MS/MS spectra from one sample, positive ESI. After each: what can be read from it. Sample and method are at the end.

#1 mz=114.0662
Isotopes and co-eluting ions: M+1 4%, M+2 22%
51.901, 1; 72.044, 2 = C3H6NO+; 72.081, 1; 84.043, 1; 86.071, 6 = C3H8N3+; 87.030, 1; 104.082, 3; 114.066, 100 = C4H8N3O+ precursor
ID: Likely formula C4H7N3O ([M+H]+, ion C4H8N3O+). This scan alone may not settle the call. Estimated probability 0.82. Eluted at 229 s. Energy setting: 53.
Possible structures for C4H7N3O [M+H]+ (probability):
  Creatinine, Cn1cc(O)nc1N, p=0.20
  none of these, p=0.80

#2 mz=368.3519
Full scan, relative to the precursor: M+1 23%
53.003, 2 = C3HO+; 53.039, 3 = C4H5+; 55.055, 34 = C4H7+; 57.070, 4 = C4H9+; 67.054, 11 = C5H7+; 69.070, 26 = C5H9+; 73.028, 3 = C3H5O2+; 79.054, 6 = C6H7+; 81.070, 14 = C6H9+; 83.086, 11 = C6H11+; 91.054, 3 = C7H7+; 92.002, 8; 93.070, 3 = C7H9+; 95.086, 8 = C7H11+; 97.101, 6 = C7H13+; 99.044, 7 = C5H7O2+; 109.101, 3 = C8H13+; 119.086, 2 = C9H11+; 307.828, 2; 309.278, 32; 368.352, 100 = C23H46NO2+ precursor
ID: Tentatively the lipid FA 18:1 ester of choline (C23H46NO2, [M]+). Estimated probability 0.62. Eluted at 213 s. Energy setting: 53.

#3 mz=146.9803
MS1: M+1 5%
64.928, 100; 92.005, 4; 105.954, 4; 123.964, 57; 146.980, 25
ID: Reads as inorganic or metal-containing ion. Estimated probability 0.80. Eluted at 217 s. Energy setting: 53.

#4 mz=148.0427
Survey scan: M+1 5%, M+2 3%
57.988, 6; 58.995, 100 = C2H3S+; 60.045, 5 = C2H6NO+; 61.011, 3; 64.928, 2; 68.050, 2; 76.022, 10 = C2H6NS+; 85.011, 44 = C4H5S+; 86.990, 19 = C3H3OS+; 88.040, 5 = C3H6NO2+; 92.002, 7; 100.022, 4; 102.037, 23 = C4H8NS+; 105.001, 11 = C3H5O2S+; 106.051, 4; 131.016, 19 = C5H7O2S+; 148.043, 26 = C5H10NO2S+ precursor
ID: Likely 2-methyl-1,3-thiazolidine-4-carboxylic acid, CC1NC(C(=O)O)CS1 (C5H9NO2S, [M+H]+). Likely class: Carboxylic acids and derivatives. Estimated probability 0.71. Eluted at 213 s. Energy setting: 53.
Possible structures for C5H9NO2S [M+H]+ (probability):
  2-methyl-1,3-thiazolidine-4-carboxylic acid, CC1NC(C(=O)O)CS1, p=0.71
  none of these, p=0.29

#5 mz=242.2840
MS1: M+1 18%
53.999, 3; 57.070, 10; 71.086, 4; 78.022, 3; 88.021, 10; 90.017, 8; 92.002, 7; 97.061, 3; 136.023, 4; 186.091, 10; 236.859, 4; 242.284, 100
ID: Ion formula C16H36N+; adduct and structure open. Eluted at 214 s. Energy setting: 53.

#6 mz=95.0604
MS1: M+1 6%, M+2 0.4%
54.034, 100 = C3H4N+; 55.042, 3; 95.061, 2 = C5H7N2+ precursor
ID: Ion formula C5H7N2+; adduct and structure open. Estimated probability 1.00. Eluted at 229 s. Energy setting: 53.

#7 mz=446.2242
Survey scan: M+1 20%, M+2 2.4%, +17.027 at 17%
56.050, 7 = C3H6N+; 74.060, 18 = C3H8NO+; 86.061, 29 = C4H8NO+; 92.003, 17; 114.055, 36 = C5H8NO2+; 115.087, 22 = C5H11N2O+; 120.066, 12 = C4H10NO3+; 130.051, 13 = C5H8NO3+; 143.082, 17 = C6H11N2O2+; 173.093, 19 = C7H13N2O3+; 185.092, 40 = C8H13N2O3+; 202.067, 7 = C3H12N3O7+; 256.130, 67 = C11H18N3O4+; 257.267, 8; 259.046, 7; 327.166, 88 = C14H23N4O5+; 428.214, 100 = C18H30N5O7+; 446.225, 15 = C18H32N5O8+ precursor
ID: Likely formula C18H31N5O8 ([M+H]+, ion C18H32N5O8+). Estimated probability 0.75. Eluted at 226 s. Energy setting: 53.
Possible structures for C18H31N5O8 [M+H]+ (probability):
  CC(=O)NC(C)C(=O)NC(C)C(=O)NC(C)C(=O)NC(C)C(=O)NC(C(=O)O)C(C)O (in silico), p=0.12
  none of these, p=0.88

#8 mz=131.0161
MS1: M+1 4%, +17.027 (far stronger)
55.018, 20 = C3H3O+; 58.995, 98 = C2H3S+; 61.011, 65 = C2H5S+; 71.013, 15 = C3H3O2+; 72.016, 16; 72.081, 30; 85.011, 48 = C4H5S+; 88.040, 15; 89.006, 43 = C3H5OS+; 89.042, 25; 90.055, 100; 90.091, 12; 92.002, 49; 131.017, 19 = C5H7O2S+ precursor
ID: Tentative composition C5H7O2S+. Estimated probability 0.53. Eluted at 220 s. Energy setting: 53.

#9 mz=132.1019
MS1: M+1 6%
50.979, 5; 55.055, 7 = C4H7+; 69.070, 14 = C5H9+; 72.081, 13 = C4H10N+; 73.028, 5 = C3H5O2+; 77.879, 5; 86.096, 100 = C5H12N+; 115.076, 6 = C6H11O2+
ID: Tentatively Leucine, CC(C)CC(N)C(=O)O or a related isomer (C6H13NO2, [M+H]+). Likely class: Carboxylic acids and derivatives. Estimated probability 0.54. Eluted at 210 s. Energy setting: 53.
Possible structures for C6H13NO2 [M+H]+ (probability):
  Leucine, CC(C)CC(N)C(=O)O, p=0.28
  Isoleucine, CCC(C)C(N)C(=O)O, p=0.09
  none of these, p=0.63

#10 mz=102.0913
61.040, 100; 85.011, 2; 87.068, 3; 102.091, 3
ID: Tentative composition C5H12NO+. This scan alone may not settle the call. Much of the strong signal is not assigned to this ion. The spectrum may be mixed. Eluted at 223 s. Energy setting: 53.

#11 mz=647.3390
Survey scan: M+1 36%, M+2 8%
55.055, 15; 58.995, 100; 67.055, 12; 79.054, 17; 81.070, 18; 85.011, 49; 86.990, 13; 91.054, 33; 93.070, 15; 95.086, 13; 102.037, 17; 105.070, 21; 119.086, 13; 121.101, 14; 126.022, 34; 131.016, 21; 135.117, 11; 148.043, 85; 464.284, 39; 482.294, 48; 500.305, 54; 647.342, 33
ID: Low-mass fragments fit 135.117 C10H15+, 121.101 C9H13+, 119.086 C9H11+, 105.070 C8H9+, 95.086 C7H11+, 93.070 C7H9+, 91.054 C7H7+, 81.070 C6H9+, 79.054 C6H7+, 67.055 C5H7+, 55.055 C4H7+. Commonly read as 91.054 (benzyl or tropylium), though other structures fit. Ranked ion formulas (unconfirmed): C31H55N2O8S2+ (score 0.08, explains 100%). Eluted at 220 s. Energy setting: 53.

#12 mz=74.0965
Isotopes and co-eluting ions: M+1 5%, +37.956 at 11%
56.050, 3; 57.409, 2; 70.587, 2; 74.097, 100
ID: Ion formula C4H12N+; adduct and structure open. This scan alone may not settle the call. Eluted at 220 s. Energy setting: 53.

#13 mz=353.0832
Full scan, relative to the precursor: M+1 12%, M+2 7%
56.050, 13 = C3H6N+; 58.995, 7 = C2H3S+; 61.011, 41 = C2H5S+; 67.054, 2; 72.081, 7 = C4H10N+; 84.045, 100 = C4H6NO+; 86.990, 3; 88.022, 27 = C3H6NS+; 92.005, 5; 92.104, 2; 111.889, 2; 130.050, 63 = C5H8NO3+; 134.027, 19 = C4H8NO2S+; 172.061, 8 = C7H10NO4+; 182.031, 5 = C5H12NO2S2+; 259.077, 2; 287.071, 4; 305.080, 16 = C11H17N2O6S+; 353.084, 18 = C12H21N2O6S2+ precursor
ID: Likely formula C12H20N2O6S2 ([M+H]+, ion C12H21N2O6S2+). Likely class: Carboxylic acids and derivatives. Estimated probability 0.90. Eluted at 213 s. Energy setting: 53.
Possible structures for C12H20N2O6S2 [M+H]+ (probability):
  CSCSCC(NC(=O)CCC(NC(C)=O)C(=O)O)C(=O)O (in silico), p=0.17
  none of these, p=0.83

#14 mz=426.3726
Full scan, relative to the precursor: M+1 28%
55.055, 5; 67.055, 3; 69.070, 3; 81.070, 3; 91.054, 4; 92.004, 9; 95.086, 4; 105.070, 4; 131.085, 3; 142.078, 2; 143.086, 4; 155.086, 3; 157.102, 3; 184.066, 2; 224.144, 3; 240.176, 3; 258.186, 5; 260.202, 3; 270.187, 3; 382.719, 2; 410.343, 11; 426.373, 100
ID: Low-mass fragments fit 143.086 C11H11+, 105.070 C8H9+, 95.086 C7H11+, 91.054 C7H7+, 81.070 C6H9+, 69.070 C5H9+, 67.055 C5H7+, 55.055 C4H7+. Commonly read as 91.054 (benzyl or tropylium), though other structures fit. Eluted at 227 s. Energy setting: 53.

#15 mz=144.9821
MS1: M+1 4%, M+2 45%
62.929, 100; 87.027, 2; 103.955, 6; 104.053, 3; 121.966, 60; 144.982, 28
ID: Reads as inorganic or metal-containing ion. Estimated probability 0.80. Eluted at 219 s. Energy setting: 53.

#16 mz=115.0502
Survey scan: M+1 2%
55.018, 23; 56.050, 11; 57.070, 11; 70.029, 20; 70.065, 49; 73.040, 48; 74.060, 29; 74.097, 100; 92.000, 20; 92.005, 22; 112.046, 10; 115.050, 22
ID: Tentative composition C4H7N2O2+. Much of the strong signal is not assigned to this ion. Eluted at 223 s. Energy setting: 53.

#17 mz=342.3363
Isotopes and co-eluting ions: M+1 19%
53.003, 4 = C3HO+; 55.055, 5 = C4H7+; 57.070, 27 = C4H9+; 67.054, 4 = C5H7+; 69.070, 5 = C5H9+; 70.065, 3; 71.086, 10 = C5H11+; 73.028, 4 = C3H5O2+; 81.070, 5 = C6H9+; 83.086, 4 = C6H11+; 85.101, 5 = C6H13+; 86.097, 3; 92.000, 4; 95.086, 7 = C7H11+; 283.263, 86 = C18H35O2+; 283.295, 3; 342.337, 100 = C21H44NO2+ precursor
ID: [M]+ of C21H44NO2; probably hexadecanoylcholine, CCCCCCCCCCCCCCCC(=O)OCC[N+](C)(C)C or a near isomer. Likely class: Organonitrogen compounds. Estimated probability 0.70. Eluted at 213 s. Energy setting: 53.
Possible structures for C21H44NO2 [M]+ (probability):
  hexadecanoylcholine, CCCCCCCCCCCCCCCC(=O)OCC[N+](C)(C)C, p=0.70
  none of these, p=0.30

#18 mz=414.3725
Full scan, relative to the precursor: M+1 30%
55.055, 3 = C4H7+; 67.054, 3 = C5H7+; 69.070, 3 = C5H9+; 79.054, 2 = C6H7+; 82.065, 2 = C5H8N+; 84.081, 9 = C5H10N+; 91.054, 7 = C7H7+; 92.005, 3; 96.081, 2 = C6H10N+; 105.070, 4 = C8H9+; 108.081, 3 = C7H10N+; 110.096, 5 = C7H12N+; 128.062, 3 = C10H8+•; 129.070, 2 = C10H9+; 134.097, 2 = C9H12N+; 141.070, 2 = C11H9+; 143.086, 2 = C11H11+; 157.102, 2 = C12H13+; 210.222, 6 = C14H28N+; 236.239, 2; 260.201, 9 = C17H26NO+; 414.373, 100 = C28H48NO+ precursor
ID: Tentative composition C28H48NO+. This scan alone may not settle the call. Estimated probability 0.79. Eluted at 223 s. Energy setting: 53.

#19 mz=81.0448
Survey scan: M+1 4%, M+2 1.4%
53.998, 47; 54.034, 100 = C3H4N+; 55.586, 2; 59.493, 2; 61.547, 3; 63.466, 3; 70.290, 2; 71.471, 2; 81.045, 61 = C4H5N2+ precursor
ID: Likely formula C4H4N2 ([M+H]+, ion C4H5N2+). Estimated probability 0.88. Eluted at 229 s. Energy setting: 53.
Possible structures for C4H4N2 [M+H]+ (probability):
  Pyrimidine, c1cncnc1, p=0.29
  Pyridazine, c1ccnnc1, p=0.07
  Pyrazine, c1cnccn1, p=0.07
  none of these, p=0.57

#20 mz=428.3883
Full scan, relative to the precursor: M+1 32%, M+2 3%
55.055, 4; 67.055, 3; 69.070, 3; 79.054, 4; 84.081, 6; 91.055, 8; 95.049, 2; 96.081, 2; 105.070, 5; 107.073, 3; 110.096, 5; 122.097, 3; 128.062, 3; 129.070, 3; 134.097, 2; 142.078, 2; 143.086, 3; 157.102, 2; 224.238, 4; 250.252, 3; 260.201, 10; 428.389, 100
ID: Ranked ion formulas (unconfirmed): C29H50NO+ (score 0.89, explains 88%). Top candidate: [M+H]+ of C29H49NO. If C29H50NO+: fragments: 260.201 C17H26NO+, 250.252 C17H32N+, 224.238 C15H30N+, 157.102 C12H13+, 143.086 C11H11+, 134.097 C9H12N+, 129.070 C10H9+, 122.097 C8H12N+, 110.096 C7H12N+, 105.070 C8H9+, 96.081 C6H10N+, 95.049 C6H7O+, 91.055 C7H7+, 84.081 C5H10N+, 79.054 C6H7+, 69.070 C5H9+, 67.055 C5H7+, 55.055 C4H7+. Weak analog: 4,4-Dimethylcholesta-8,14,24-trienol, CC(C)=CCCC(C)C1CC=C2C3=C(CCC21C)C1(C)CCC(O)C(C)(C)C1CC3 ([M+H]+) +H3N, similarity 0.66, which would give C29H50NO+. Eluted at 220 s. Energy setting: 53.

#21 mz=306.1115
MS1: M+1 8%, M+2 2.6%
55.055, 6 = C4H7+; 56.050, 50 = C3H6N+; 61.011, 67 = C2H5S+; 74.024, 24 = C2H4NO2+; 87.055, 21 = C3H7N2O+; 98.060, 16 = C5H8NO+; 99.026, 9 = C5H7S+; 104.053, 37 = C4H10NS+; 114.990, 5; 116.034, 6 = C4H6NO3+; 133.061, 100 = C4H9N2O3+; 146.063, 6 = C6H12NOS+; 171.139, 5; 174.059, 7 = C7H12NO2S+; 195.114, 6 = C10H15N2O2+; 223.983, 5; 306.112, 15 = C11H20N3O5S+ precursor
ID: Tentatively N(alpha)-acetyl-methionyl-asparagine, CSCCC(NC(C)=O)C(=O)NC(CC(N)=O)C(=O)O or a related isomer (C11H19N3O5S, [M+H]+). Likely class: Carboxylic acids and derivatives. Estimated probability 0.65. Eluted at 226 s. Energy setting: 53.
Possible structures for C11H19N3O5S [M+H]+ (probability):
  N(alpha)-acetyl-methionyl-asparagine, CSCCC(NC(C)=O)C(=O)NC(CC(N)=O)C(=O)O, p=0.65
  none of these, p=0.35

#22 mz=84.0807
51.641, 18; 56.050, 50 = C3H6N+; 84.081, 100 = C5H10N+ precursor
ID: Ion formula C5H10N+; adduct and structure open. This scan alone may not settle the call. Estimated probability 0.98. The spectrum may be mixed. Eluted at 216 s. Energy setting: 53.
Possible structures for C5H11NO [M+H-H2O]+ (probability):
  Isovaleramide, CC(C)CC(N)=O, p=0.18
  N-Butylformamide, CCCCNC=O, p=0.04
  none of these, p=0.78

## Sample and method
Species: Mus musculus
MS platform: Thermo Q Exactive Orbitrap
Sample: dose: 3 µg per mouse; time: 4 h after injection; material: duodenum intestinal content; treatment: intracerebroventricular leptin; treatment group: Leptin; sample source: Intestinal content
Title: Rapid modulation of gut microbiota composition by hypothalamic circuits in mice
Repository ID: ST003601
